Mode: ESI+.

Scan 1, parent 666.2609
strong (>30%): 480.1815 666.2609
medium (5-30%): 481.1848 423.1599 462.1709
No formula scored well. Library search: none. RT = 7.6 min

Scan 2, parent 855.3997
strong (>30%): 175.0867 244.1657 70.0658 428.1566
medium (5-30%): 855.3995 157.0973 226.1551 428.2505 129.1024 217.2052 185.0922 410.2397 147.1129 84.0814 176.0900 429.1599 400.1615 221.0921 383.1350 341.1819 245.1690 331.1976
Ion formula probably C39H55N10O12+. Confidence 0.83. RT = 7.7 min.
Assigned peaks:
m/z 70.0658 C4H8N+
m/z 84.0814 C5H10N+
m/z 147.1129 C6H15N2O2+
m/z 157.0973 C7H13N2O2+
m/z 175.0867 C10H11N2O+
m/z 185.0922 C8H13N2O3+
m/z 221.0921 C11H13N2O3+
m/z 226.1551 C11H20N3O2+
m/z 244.1657 C11H22N3O3+
m/z 331.1976 C14H27N4O5+
m/z 341.1819 C15H25N4O5+
m/z 855.3995 C39H55N10O12+ (precursor)

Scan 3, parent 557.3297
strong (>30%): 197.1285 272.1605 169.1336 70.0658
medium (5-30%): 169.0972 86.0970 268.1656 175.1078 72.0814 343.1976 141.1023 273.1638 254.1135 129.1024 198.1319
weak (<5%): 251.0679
Low-mass fragments fit 169.1336 C9H17N2O+, 169.0972 C8H13N2O2+, 141.1023 C7H13N2O+. No formula scored well. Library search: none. RT = 7.7 min

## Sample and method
Source: Vipera
Acquired on: Q Exactive HF
Preparation in this study: Venom samples analysed native or reduced with TCEP; top-down LC-MS/MS on Q Exactive HF.
Treatment: reduced with TCEP
Material: venom
Dataset: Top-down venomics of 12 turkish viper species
